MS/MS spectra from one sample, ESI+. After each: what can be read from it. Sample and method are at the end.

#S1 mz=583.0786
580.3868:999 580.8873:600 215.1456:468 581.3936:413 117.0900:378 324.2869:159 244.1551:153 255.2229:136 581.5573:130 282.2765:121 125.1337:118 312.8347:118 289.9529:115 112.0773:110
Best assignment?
Unknown. Observed at 9.1 min.

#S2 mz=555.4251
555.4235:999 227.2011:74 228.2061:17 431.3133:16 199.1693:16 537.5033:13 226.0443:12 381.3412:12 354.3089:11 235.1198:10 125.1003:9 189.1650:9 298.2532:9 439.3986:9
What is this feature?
Best ion formula, uncertain: C30H60NaO7+. A better scan would help confirm this. Observed at 8.6 min.

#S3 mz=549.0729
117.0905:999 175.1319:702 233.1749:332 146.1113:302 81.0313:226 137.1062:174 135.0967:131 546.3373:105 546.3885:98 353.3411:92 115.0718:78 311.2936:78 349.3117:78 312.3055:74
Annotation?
Fragments with one fitting formula: 137.1062 C8H13N2+. Observed at 8.9 min.

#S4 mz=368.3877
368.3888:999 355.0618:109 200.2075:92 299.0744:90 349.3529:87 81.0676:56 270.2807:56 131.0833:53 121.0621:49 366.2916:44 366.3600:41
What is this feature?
Best ion formula, uncertain: C24H50NO+. A better scan would help confirm this. Observed at 8.9 min.

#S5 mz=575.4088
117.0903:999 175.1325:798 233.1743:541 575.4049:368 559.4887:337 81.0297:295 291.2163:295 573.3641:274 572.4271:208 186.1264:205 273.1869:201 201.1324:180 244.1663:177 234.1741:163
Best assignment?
Not annotated. Observed at 9.0 min.

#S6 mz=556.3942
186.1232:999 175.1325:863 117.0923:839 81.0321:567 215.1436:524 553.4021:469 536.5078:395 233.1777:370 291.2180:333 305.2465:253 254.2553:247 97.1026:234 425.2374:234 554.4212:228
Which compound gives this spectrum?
Unknown. Observed at 8.9 min.

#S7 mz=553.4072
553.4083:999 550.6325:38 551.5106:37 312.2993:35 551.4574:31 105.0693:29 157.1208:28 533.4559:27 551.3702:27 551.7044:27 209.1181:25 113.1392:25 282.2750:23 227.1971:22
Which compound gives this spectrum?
Best ion formula, uncertain: C30H58NaO7+. A better scan would help confirm this. Observed at 8.7 min.

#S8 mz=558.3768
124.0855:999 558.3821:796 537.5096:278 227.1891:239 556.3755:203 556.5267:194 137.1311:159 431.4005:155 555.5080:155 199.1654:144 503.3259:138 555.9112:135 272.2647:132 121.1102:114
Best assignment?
Not annotated. Observed at 9.1 min.

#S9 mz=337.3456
337.3462:999[C23H45O+ precursor] 97.1006:212[C7H13+] 321.3149:142[C22H41O+] 96.0936:107 128.1477:105 85.1043:86 190.0718:86 95.0863:82[C7H11+] 88.0766:79 125.0964:79[C8H13O+] 83.0854:75[C6H11+] 267.2622:72 128.1040:65 79.0541:58[C6H7+]
What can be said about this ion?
C23H45O+; most likely C23H44O as [M+H]+. No structure assigned. A better scan would help confirm this. Observed at 8.6 min.
Structure candidates for C23H44O [M+H]+, most likely first: 11% tricos-14-en-6-one, CCCCCCCCC=CCCCCCCCC(=O)CCCCC; 3% 2-methyldocos-13-en-3-one, CCCCCCCCC=CCCCCCCCCCC(=O)C(C)C; 3% CCCCCCC=CCCCCC(=O)CCCCCCCCCC (in silico); 83% something else

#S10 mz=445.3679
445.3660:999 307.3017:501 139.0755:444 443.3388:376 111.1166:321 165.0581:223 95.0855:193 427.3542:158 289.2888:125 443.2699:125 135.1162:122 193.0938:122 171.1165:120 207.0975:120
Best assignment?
Best ion formula, uncertain: C29H49O3+. Observed at 9.0 min.

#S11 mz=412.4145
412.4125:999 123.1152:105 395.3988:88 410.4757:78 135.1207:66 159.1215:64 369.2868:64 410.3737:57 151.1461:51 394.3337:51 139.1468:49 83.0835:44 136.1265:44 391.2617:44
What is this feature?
Best ion formula, uncertain: C26H54NO2+. Observed at 9.2 min.

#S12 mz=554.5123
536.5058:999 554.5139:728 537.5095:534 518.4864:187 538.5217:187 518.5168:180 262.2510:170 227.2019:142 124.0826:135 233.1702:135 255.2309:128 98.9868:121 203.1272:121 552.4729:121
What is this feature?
Best ion formula, uncertain: C34H68NO4+. Observed at 9.1 min.

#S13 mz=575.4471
199.1687:999[C12H23O2+] 255.2303:794[C16H31O2+] 227.1993:761[C14H27O2+] 171.1378:599[C10H19O2+] 559.4691:293 200.1721:120 560.4754:107 117.0905:106[C6H13O2+] 557.4629:105 558.4633:104 311.2958:102[C20H39O2+] 572.0300:98 352.2508:97 233.1676:78
Best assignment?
Best ion formula, uncertain: C32H63O8+. Observed at 8.7 min.
Structure candidates for C32H62O8 [M+H]+, most likely first: 16% CCCCCCCCCCCCCC(=O)OCCOCCOCCOCCOCCOC(=O)CCCCCCC (in silico); 84% something else

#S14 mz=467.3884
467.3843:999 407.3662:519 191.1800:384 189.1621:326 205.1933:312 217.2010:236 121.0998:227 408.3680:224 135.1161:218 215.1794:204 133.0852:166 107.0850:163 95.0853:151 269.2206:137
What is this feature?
Composition C32H51O2+; not identified further. Observed at 8.9 min.

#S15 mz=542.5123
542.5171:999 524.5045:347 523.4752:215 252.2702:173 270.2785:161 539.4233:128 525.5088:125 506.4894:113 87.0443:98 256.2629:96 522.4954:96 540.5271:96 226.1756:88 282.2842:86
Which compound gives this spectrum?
Best ion formula, uncertain: C33H68NO4+. Observed at 9.0 min.

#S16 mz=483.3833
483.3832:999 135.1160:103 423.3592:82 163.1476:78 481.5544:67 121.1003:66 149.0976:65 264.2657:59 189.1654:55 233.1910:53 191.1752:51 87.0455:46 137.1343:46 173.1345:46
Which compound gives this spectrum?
Best ion formula, uncertain: C32H51O3+. Observed at 8.8 min.

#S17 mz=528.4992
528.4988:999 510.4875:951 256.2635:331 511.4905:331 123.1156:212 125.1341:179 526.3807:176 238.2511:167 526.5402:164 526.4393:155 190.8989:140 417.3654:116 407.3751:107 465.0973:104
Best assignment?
Tentatively the lipid Cer 32:0;O3 (C32H65NO4, [M+H]+). Observed at 9.1 min.

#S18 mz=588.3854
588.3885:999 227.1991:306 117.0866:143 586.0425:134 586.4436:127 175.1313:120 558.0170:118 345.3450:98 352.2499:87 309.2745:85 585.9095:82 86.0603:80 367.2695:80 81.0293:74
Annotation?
Fragments with one fitting formula: 86.0603 C4H8NO+. Observed at 8.6 min.

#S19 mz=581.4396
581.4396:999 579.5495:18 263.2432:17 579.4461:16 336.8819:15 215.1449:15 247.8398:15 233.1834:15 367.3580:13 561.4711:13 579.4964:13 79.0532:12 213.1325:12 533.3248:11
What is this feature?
Best ion formula, uncertain: C32H62NaO7+. This ion alone may not settle the call. Observed at 9.2 min.

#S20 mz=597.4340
597.4336:999[C32H62NaO8+ precursor] 173.1525:43[C10H21O2+] 339.3245:24[C22H43O2+] 115.1105:16[C7H15O+] 117.0913:14[C6H13O2+] 594.4932:14 175.1330:12[C9H19O3+] 87.0437:11[C4H7O2+] 301.2164:10[C20H29O2+] 231.1968:10 185.1331:9[C14H17+] 311.2954:9[C20H39O2+] 243.1768:7 81.0291:7
Which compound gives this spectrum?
Best ion formula, uncertain: C32H62NaO8+. This ion alone may not settle the call. Observed at 8.7 min.

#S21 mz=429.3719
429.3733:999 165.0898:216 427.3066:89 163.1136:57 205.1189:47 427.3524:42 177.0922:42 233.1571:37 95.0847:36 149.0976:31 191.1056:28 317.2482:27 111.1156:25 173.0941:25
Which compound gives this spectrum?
Composition C29H49O2+; not identified further. Observed at 9.1 min.

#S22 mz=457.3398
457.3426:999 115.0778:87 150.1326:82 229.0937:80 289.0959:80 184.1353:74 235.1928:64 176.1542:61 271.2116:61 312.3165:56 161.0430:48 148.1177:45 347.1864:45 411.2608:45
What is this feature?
Best ion formula, uncertain: C28H45N2O3+. A better scan would help confirm this. Observed at 8.9 min.

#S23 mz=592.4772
199.1692:999[C12H23O2+] 227.2017:800 592.4793:451[C32H66NO8+ precursor] 171.1371:365[C10H19O2+] 255.2307:348[C16H31O2+] 117.0905:328[C6H13O2+] 175.1310:118 115.1108:117[C7H15O+] 231.2011:92 173.1539:81[C10H21O2+] 311.2978:77 200.1702:70 352.2477:65 590.3937:59
Annotation?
Best ion formula, uncertain: C32H66NO8+. This ion alone may not settle the call. Observed at 8.7 min.

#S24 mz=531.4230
199.1696:999[C12H23O2+] 227.1992:893[C14H27O2+] 171.1367:428[C10H19O2+] 255.2328:374[C16H31O2+] 117.0896:173 175.1339:172 228.2019:170 200.1746:156 87.0439:135[C4H7O2+] 256.2373:81 176.1346:70 529.3246:66 253.2150:64[C16H29O2+] 151.1003:60
Identity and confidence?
Best ion formula, uncertain: C30H59O7+. Observed at 8.8 min.
Structure candidates for C30H58O7 [M+H]+, most likely first: 48% CCCCCCCCCCCC(=O)OCCOCCOCCOCCOC(=O)CCCCCCCCC; 52% something else

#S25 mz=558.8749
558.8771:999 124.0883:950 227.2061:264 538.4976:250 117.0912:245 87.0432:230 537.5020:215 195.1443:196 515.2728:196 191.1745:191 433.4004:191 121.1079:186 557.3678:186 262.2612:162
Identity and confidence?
Fragments with one fitting formula: 117.0912 C6H13O2+, 87.0432 C4H7O2+. Observed at 9.1 min.

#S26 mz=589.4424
199.1680:999[C12H23O2+] 227.2007:663[C14H27O2+] 117.0893:497 115.1118:316[C7H15O+] 255.2298:206[C16H31O2+] 233.1742:196[C12H25O4+] 173.1544:192 175.1315:184[C9H19O3+] 86.0599:180 171.1365:179 228.2071:117 200.1748:95 135.1017:88[C6H15O3+] 101.0945:87
Which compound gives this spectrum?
Best ion formula, uncertain: C36H61O6+. A better scan would help confirm this. Observed at 8.7 min.

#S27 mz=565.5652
565.5656:999[C36H73N2O2+ precursor] 310.3095:648[C20H40NO+] 282.2813:606 311.3159:263 309.3276:217[C20H41N2+] 283.2790:170 299.3069:162[C18H39N2O+] 563.3774:118 327.3326:92 563.3345:81 159.1469:75 326.8936:69 112.0903:67 103.0397:61
What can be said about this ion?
Best ion formula, uncertain: C36H73N2O2+. Observed at 8.8 min.
Structure candidates for C36H72N2O2 [M+H]+, most likely first: 20% N-[2-(hexadecanoylamino)ethyl]octadecanamide, CCCCCCCCCCCCCCCCCC(=O)NCCNC(=O)CCCCCCCCCCCCCCC; 8% N-[4-(hexadecanoylamino)butyl]hexadecanamide, CCCCCCCCCCCCCCCC(=O)NCCCCNC(=O)CCCCCCCCCCCCCCC; 72% something else

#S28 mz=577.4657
339.3264:999[C22H43O2+] 559.4736:280 340.3271:153 86.0595:112 117.0898:110 279.2320:101[C18H31O2+] 560.4799:94 557.4565:85 227.1983:84 405.3781:76 575.4638:75 144.1000:62 175.1325:57[C9H19O3+] 149.1330:54[C11H17+]
What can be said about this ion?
Best ion formula, uncertain: C32H65O8+. A better scan would help confirm this. Observed at 8.7 min.

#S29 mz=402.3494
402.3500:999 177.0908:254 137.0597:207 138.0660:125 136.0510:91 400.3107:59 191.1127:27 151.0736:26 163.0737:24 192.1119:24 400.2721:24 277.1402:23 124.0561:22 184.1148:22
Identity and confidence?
No confident match or formula. Observed at 9.2 min.

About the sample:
Organism: Homo sapiens
MS platform: maXis impact HD
Preparation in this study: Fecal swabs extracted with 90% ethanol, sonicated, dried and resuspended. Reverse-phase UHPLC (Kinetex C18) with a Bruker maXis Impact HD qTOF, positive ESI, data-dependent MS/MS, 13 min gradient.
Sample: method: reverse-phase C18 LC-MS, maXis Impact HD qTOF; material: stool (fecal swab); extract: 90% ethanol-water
Project: American Gut Phase 1 - Metabolomics
